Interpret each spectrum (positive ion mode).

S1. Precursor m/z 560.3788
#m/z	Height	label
57.0703	164	C4H9+
59.0495	62	C3H7O+
71.0858	287	C5H11+
85.1012	179	C6H13+
87.0441	624	C4H7O2+
89.0597	242	C4H9O2+
103.0389	999	C4H7O3+
121.0648	202	C8H9O+
131.0704	311	C6H11O3+
133.0860	128	C6H13O3+
135.0806	111	C9H11O+
147.0673	119
165.0909	163	C10H13O2+
175.0965	153	C8H15O4+
209.1171	65	C12H17O3+
247.2049	114	C17H27O+
285.1688	96	C15H25O5+
291.2307	133	C19H31O2+
ID: Tentatively CCCCCCCCCc1ccc(OCCOCCOCCOCCOCCOCCOCC(=O)O)cc1 or a related isomer (C29H50O9, [M+NH4]+). Observed at 5.4 min.
Possible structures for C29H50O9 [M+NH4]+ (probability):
- CCCCCCCCCc1ccc(OCCOCCOCCOCCOCCOCCOCC(=O)O)cc1 (36%)
- CCC(C)CCC(CC)c1ccc(OCCOCCOCCOCCOCCOCCOCC(=O)O)cc1 (8%)
- other (56%)

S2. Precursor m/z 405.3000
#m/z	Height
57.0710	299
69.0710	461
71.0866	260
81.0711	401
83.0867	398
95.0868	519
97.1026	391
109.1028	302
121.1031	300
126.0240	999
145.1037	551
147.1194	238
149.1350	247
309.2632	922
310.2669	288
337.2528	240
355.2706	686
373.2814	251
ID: Ion formula C25H41O4+; adduct and structure open. A better scan would help confirm this. Much of the strong signal is not assigned to this ion. Observed at 5.3 min.

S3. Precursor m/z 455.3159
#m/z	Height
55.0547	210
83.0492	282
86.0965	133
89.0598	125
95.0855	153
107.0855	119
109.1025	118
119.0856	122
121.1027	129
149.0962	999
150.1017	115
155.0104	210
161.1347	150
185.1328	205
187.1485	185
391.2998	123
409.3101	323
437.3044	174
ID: Neutral losses: H2O to 437.3044, CH2O2 to 409.3101, CH2O2 + H2O to 391.2998. By mass alone: 119.0856 C9H11+, 107.0855 C8H11+, 95.0855 C7H11+, 89.0598 C4H9O2+, 86.0965 C5H12N+, 55.0547 C4H7+. No confident formula. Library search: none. Observed at 5.3 min.

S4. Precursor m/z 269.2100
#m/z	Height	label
57.0703	83	C4H9+
67.0545	134	C5H7+
69.0701	79	C5H9+
81.0700	180	C6H9+
85.1012	93	C6H13+
95.0855	172	C7H11+
97.1012	87	C7H13+
109.1012	135	C8H13+
113.0962	82	C7H13O+
121.1011	123	C9H13+
123.1167	91	C9H15+
125.0962	269	C8H13O+
135.1169	96	C10H15+
141.1275	194	C9H17O+
155.1066	999	C9H15O2+
156.1101	110
223.2055	174	C15H27O+ (CH2O2 lost)
251.2001	215	C16H27O2+ (H2O lost)
ID: A weak lead: FA 16:2;O, C16H28O3, [M+H]+. Observed at 5.2 min.

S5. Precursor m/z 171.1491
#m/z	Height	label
55.0551	81	C4H7+
69.0701	77	C5H9+
72.0446	554	C3H6NO+ (C6H13N lost)
83.0856	159	C6H11+ (C3H8N2O lost)
86.0973	56	C5H12N+ (C4H7NO lost)
89.0709	867	C3H9N2O+ (C6H10 lost)
90.0749	33
90.9040	54
100.1131	88	C6H14N+ (C3H5NO lost)
107.0864	20
109.1020	21
128.1452	55
131.0871	41
131.9315	50
135.1184	20
149.9405	195
153.1289	28
171.1491	999	precursor
ID: Tentatively 3-Cyclohexyl-1,1-dimethylurea, CN(C)C(=O)NC1CCCCC1 or a related isomer (C9H18N2O, [M+H]+). Observed at 5.4 min.
Possible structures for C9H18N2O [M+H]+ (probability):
- 3-Cyclohexyl-1,1-dimethylurea, CN(C)C(=O)NC1CCCCC1 (41%)
- other (59%)

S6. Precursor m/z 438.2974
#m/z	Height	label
57.0703	147	C4H9+
69.0707	132	C5H9+
71.0859	129	C5H11+
81.0700	170	C6H9+
83.0864	113	C6H11+
84.0808	123	C5H10N+
87.0440	223	C4H7O2+
89.0597	204
95.0855	200	C7H11+
109.1013	146	C8H13+
121.1027	109
149.0961	213	C10H13O+
155.0126	112
266.2836	999	C18H36N+
267.2880	224
284.2942	484	C18H38NO+
420.2872	186	C21H43NO5P+ (H2O lost)
438.2979	293	precursor
ID: Probably LPE O-16:1, C21H44NO6P, as [M+H]+. Observed at 5.3 min.

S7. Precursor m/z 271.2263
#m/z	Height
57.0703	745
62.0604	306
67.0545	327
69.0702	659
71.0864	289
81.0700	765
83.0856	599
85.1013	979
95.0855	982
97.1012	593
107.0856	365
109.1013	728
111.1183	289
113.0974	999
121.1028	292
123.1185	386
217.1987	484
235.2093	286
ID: By mass alone: 109.1013 C8H13+, 97.1012 C7H13+, 95.0855 C7H11+, 85.1013 C6H13+, 83.0856 C6H11+, 81.0700 C6H9+, 71.0864 C5H11+, 69.0702 C5H9+, 67.0545 C5H7+, 62.0604 C2H8NO+, 57.0703 C4H9+. No confident formula. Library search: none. Observed at 5.3 min.

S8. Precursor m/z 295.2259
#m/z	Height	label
57.0703	488	C4H9+
67.0545	586	C5H7+
69.0701	447	C5H9+
71.0858	942	C5H11+
79.0543	384	C6H7+
81.0700	952	C6H9+
83.0856	479	C6H11+
85.1020	375	C6H13+
93.0698	789	C7H9+
95.0854	918	C7H11+
99.0804	622	C6H11O+
107.0855	589	C8H11+
109.1012	611	C8H13+
121.1013	645	C9H13+
135.1169	563	C10H15+
151.1117	471	C10H15O+
179.1430	999	C12H19O+
277.2154	999	C18H29O2+ (H2O lost)
ID: Ion C18H31O3+, likely [M+H]+ of C18H30O3; structure open. Observed at 5.3 min.

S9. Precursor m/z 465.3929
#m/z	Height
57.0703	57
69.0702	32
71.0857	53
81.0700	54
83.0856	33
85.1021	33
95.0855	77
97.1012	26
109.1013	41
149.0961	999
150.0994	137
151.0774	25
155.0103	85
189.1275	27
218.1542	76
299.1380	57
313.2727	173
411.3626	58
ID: Candidate ion formulas, none certain: C29H53O4+ (score 0.53, explains 72%). The first would be C29H52O4 as [M+H]+. Under C29H53O4+: main product ions: 411.3626 C29H47O+, 313.2727 C19H37O3+, 149.0961 C10H13O+, 109.1013 C8H13+, 95.0855 C7H11+, 81.0700 C6H9+, 71.0857 C5H11+, 57.0703 C4H9+. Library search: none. Observed at 5.4 min.

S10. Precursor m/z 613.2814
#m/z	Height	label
87.0441	196	C4H7O2+
126.0220	496	C2H8NO3S+
199.1481	92	C15H19+
202.0840	460
208.0638	167	C7H14NO4S+
209.1324	193
227.1430	185	C16H19O+
313.1511	361
319.2416	272
325.1515	178
337.2518	610
338.2555	150
341.3052	139	C21H41O3+
462.2672	999	C22H40NO9+
463.2707	379
480.2779	329	C22H42NO10+
481.2826	118
498.2889	177	C23H48NO6S2+
ID: Tentatively 3-Sulfocholyltaurine, CC(CCC(=O)NCCS(=O)(=O)O)C1CCC2C3C(O)CC4CC(OS(=O)(=O)O)CCC4(C)C3CC(O)C12C or a related isomer (C26H45NO10S2, [M+NH4]+). Observed at 5.4 min.
Possible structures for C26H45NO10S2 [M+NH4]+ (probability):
- 3-Sulfocholyltaurine, CC(CCC(=O)NCCS(=O)(=O)O)C1CCC2C3C(O)CC4CC(OS(=O)(=O)O)CCC4(C)C3CC(O)C12C (16%)
- CC(CCC(=O)NCCS(=O)(=O)O)C1CCC2C3C(OS(=O)(=O)O)CC4CC(O)CCC4(C)C3CC(O)C12C (4%)
- other (80%)

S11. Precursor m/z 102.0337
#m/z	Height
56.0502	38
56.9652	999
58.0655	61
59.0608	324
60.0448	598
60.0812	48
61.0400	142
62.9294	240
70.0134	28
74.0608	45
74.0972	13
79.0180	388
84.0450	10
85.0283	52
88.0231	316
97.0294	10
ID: No confident formula. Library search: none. Observed at 5.2 min.

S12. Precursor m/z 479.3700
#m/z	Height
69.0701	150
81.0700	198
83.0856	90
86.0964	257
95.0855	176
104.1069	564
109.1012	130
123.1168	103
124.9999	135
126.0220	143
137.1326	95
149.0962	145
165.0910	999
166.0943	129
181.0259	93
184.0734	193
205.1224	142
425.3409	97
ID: By mass alone: 137.1326 C10H17+, 123.1168 C9H15+, 109.1012 C8H13+, 104.1069 C5H14NO+, 95.0855 C7H11+, 86.0964 C5H12N+, 83.0856 C6H11+, 81.0700 C6H9+, 69.0701 C5H9+. No confident formula. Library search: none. Observed at 5.3 min.

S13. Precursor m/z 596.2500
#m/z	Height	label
104.1069	122	C5H14NO+
126.0220	806	C2H8NO3S+
159.1168	123	C12H15+
199.1484	147	C15H19+
208.0639	264	C7H14NO4S+
209.1324	268	C16H17+
211.1485	79	C16H19+
213.1673	127	C13H25S+
227.1430	266	C16H19O+
227.1828	112	C14H27S+
319.2414	333	C24H31+
320.2454	86
337.2518	656	C24H33O+
338.2554	180
462.2673	999	C22H40NO9+
463.2707	336
464.2801	167
480.2764	110
ID: Tentatively 3-Sulfocholyltaurine, CC(CCC(=O)NCCS(=O)(=O)O)C1CCC2C3C(O)CC4CC(OS(=O)(=O)O)CCC4(C)C3CC(O)C12C or a related isomer (C26H45NO10S2, [M+H]+). Observed at 5.2 min.
Possible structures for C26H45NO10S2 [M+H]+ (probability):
- 3-Sulfocholyltaurine, CC(CCC(=O)NCCS(=O)(=O)O)C1CCC2C3C(O)CC4CC(OS(=O)(=O)O)CCC4(C)C3CC(O)C12C (17%)
- CC(CCC(=O)NCCS(=O)(=O)O)C1CCC2C3C(OS(=O)(=O)O)CC4CC(O)CCC4(C)C3CC(O)C12C (9%)
- CC(CCC(=O)NCCS(=O)(=O)O)C1CCC2C3C(OS(=O)(=O)O)C(O)C4CC(O)CCC4(C)C3CCC12C (5%)
- other (69%)

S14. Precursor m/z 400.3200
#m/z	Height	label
72.0809	295	C4H10N+
81.0699	214	C6H9+
83.0856	87	C6H11+
85.0284	144	C4H5O2+
95.0854	262	C7H11+
107.0854	140	C8H11+
109.1012	179	C8H13+
118.0862	318	C5H12NO2+
121.1012	166	C9H13+
135.1169	224	C10H15+
137.0459	999
147.1170	79	C11H15+
149.0961	438	C10H13O+
149.1324	176	C11H17+
161.1323	89	C12H17+
163.1480	94	C12H19+
323.2725	120	C24H35+ (C2H7NO2 lost)
359.2940	141	C24H39O2+ (C2H3N lost)
ID: Tentative composition C26H42NO2+. Observed at 5.4 min.

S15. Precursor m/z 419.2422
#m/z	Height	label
81.0700	130	C6H9+
93.0699	64	C7H9+
95.0855	167	C7H11+
107.0855	88	C8H11+
109.1013	105	C8H13+
119.0857	54	C9H11+
123.1170	98	C9H15+
133.1014	51	C10H13+
151.1117	61	C10H15O+
181.0860	60	C10H13O3+
195.1021	63	C11H15O3+
197.0811	999	C10H13O4+
198.0845	123
219.1014	49	C13H15O3+
231.1014	81	C14H15O3+
235.0965	58	C13H15O4+
237.1119	79	C13H17O4+
383.3311	56
ID: Ion C24H35O6+, likely [M+H]+ of C24H34O6; structure open. Observed at 5.4 min.
Possible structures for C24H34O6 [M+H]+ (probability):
- COC1=C(OC)C(=O)C(CC=C(C)CCC=C(C)CCCC(C)C(=O)O)=C(C)C1=O (in silico) (11%)
- other (89%)

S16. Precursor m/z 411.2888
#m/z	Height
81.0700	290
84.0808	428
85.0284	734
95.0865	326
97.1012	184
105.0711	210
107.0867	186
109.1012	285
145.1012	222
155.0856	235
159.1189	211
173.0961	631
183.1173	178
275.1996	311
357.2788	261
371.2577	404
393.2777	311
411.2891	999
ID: Neutral losses: H2O to 393.2777. By mass alone: 155.0856 C12H11+, 145.1012 C11H13+, 109.1012 C8H13+, 97.1012 C7H13+, 95.0865 C7H11+, 85.0284 C4H5O2+, 84.0808 C5H10N+, 81.0700 C6H9+. No confident formula. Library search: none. Observed at 5.2 min.

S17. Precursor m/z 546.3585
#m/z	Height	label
60.0811	37
86.0964	140	C5H12N+
104.1069	320	C5H14NO+
105.1102	17
124.9999	48	C2H6O4P+
184.0734	999	C5H15NO4P+
185.0770	56
413.3055	16
528.3461	17
546.3535	39	precursor
ID: Probably LPC 20:3, C28H52NO7P, as [M+H]+. Observed at 5.2 min.

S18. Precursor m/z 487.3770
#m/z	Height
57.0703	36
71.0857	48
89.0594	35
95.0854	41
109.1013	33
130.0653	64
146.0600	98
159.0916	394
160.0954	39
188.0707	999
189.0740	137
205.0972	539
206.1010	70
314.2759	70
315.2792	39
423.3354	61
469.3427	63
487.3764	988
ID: By mass alone: 159.0916 C10H11N2+, 130.0653 C9H8N+. No confident formula. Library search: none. Observed at 5.4 min.

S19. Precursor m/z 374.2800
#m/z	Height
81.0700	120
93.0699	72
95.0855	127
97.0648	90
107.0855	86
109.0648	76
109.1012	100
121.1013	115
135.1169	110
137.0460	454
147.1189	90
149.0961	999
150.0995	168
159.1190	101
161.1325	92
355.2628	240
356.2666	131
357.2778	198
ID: By mass alone: 161.1325 C12H17+, 135.1169 C10H15+, 121.1013 C9H13+, 109.1012 C8H13+, 107.0855 C8H11+, 95.0855 C7H11+, 93.0699 C7H9+, 81.0700 C6H9+. No confident formula. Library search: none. Observed at 5.3 min.

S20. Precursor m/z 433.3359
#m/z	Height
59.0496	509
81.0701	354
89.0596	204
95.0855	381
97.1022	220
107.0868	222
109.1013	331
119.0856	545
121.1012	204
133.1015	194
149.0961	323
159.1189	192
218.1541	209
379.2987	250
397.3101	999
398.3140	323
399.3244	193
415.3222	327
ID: By mass alone: 133.1015 C10H13+, 121.1012 C9H13+, 119.0856 C9H11+, 109.1013 C8H13+, 97.1022 C7H13+, 95.0855 C7H11+, 89.0596 C4H9O2+, 81.0701 C6H9+, 59.0496 C3H7O+. No confident formula. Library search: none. Observed at 5.3 min.

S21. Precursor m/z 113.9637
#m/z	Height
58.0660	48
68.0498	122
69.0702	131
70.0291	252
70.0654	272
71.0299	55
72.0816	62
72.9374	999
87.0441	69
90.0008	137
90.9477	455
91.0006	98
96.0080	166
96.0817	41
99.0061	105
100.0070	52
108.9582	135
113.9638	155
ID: Likely iron adduct ion: FeC2H4NO+. Observed at 5.4 min.

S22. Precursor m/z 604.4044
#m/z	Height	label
57.0703	113	C4H9+
59.0495	53	C3H7O+
71.0858	257	C5H11+
85.1012	144	C6H13+
87.0441	548	C4H7O2+
89.0597	195	C4H9O2+
103.0390	999	C4H7O3+
121.0648	135	C8H9O+
131.0703	189	C6H11O3+
133.0861	126	C6H13O3+
135.0805	58	C9H11O+
147.0652	98	C6H11O4+
147.0803	55	C10H11O+
165.0909	116	C10H13O2+
175.0965	120	C8H15O4+
235.1159	43
247.2051	125	C17H27O+
291.2310	176	C19H31O2+
ID: Tentatively CCCCCCCCCc1ccc(OCCOCCOCCOCCOCCOCCOCCOCC(=O)O)cc1 or a related isomer (C31H54O10, [M+NH4]+). Likely class: Phenol ethers. Observed at 5.4 min.
Possible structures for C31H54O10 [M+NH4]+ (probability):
- CCCCCCCCCc1ccc(OCCOCCOCCOCCOCCOCCOCCOCC(=O)O)cc1 (39%)
- CCC(C)CCC(CC)c1ccc(OCCOCCOCCOCCOCCOCCOCCOCC(=O)O)cc1 (5%)
- CCCCCCC(C)(C)c1ccc(OCCOCCOCCOCCOCCOCCOCCOCC(=O)O)cc1 (in silico) (3%)
- other (53%)

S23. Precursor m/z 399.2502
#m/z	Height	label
55.0547	341	C4H7+
57.0703	867	C4H9+
81.0700	160	C6H9+
83.0856	449	C6H11+
85.0284	865	C4H5O2+
95.0855	245	C7H11+
98.9842	141	H4O4P+
101.0960	470	C6H13O+
107.0855	151	C8H11+
109.1013	155	C8H13+
121.1027	143
135.1186	193
137.0459	131
143.0104	168	C2H8O5P+
147.1170	136	C11H15+
161.1346	138
199.0732	999	C6H16O5P+
299.1606	372	C12H28O6P+
ID: Likely Tri(butoxyethyl)phosphate, CCCCOCCOP(=O)(OCCOCCCC)OCCOCCCC (C18H39O7P, [M+H]+). Observed at 5.3 min.
Possible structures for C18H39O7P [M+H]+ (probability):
- Tri(butoxyethyl)phosphate, CCCCOCCOP(=O)(OCCOCCCC)OCCOCCCC (85%)
- other (15%)

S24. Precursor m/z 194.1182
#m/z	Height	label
58.0655	157	C3H8N+
81.0700	75	C6H9+
91.0581	42
93.0707	33	C7H9+
95.0490	161	C6H7O+ (C5H9NO lost)
95.0865	43	C7H11+ (C4H5NO2 lost)
113.9638	237
123.0821	40
131.9742	161
135.0441	572	C8H7O2+ (C3H9N lost)
135.1186	61
136.0476	65
146.0985	33
149.0600	82	C9H9O2+ (C2H7N lost)
149.9633	56
167.0703	228
172.9796	33
194.1176	999	precursor
ID: Ion C11H16NO2+, likely [M+H]+ of C11H15NO2; structure open. Observed at 5.3 min.

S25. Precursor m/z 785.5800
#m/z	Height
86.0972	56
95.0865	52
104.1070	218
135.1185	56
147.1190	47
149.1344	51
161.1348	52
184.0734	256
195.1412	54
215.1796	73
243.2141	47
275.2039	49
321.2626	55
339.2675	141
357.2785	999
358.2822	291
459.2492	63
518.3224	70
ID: By mass alone: 104.1070 C5H14NO+, 95.0865 C7H11+, 86.0972 C5H12N+. No confident formula. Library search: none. Observed at 5.2 min.

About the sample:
Source: Mus musculus
Mass spectrometer: Q Exactive
Medium: high-fat diet
Method: RPLC positive mode Q Exactive
Treatment: air (control)
Health: healthy
Time: age 12.5 weeks
Material: feces
Genotype: Ldlr knockout
Title: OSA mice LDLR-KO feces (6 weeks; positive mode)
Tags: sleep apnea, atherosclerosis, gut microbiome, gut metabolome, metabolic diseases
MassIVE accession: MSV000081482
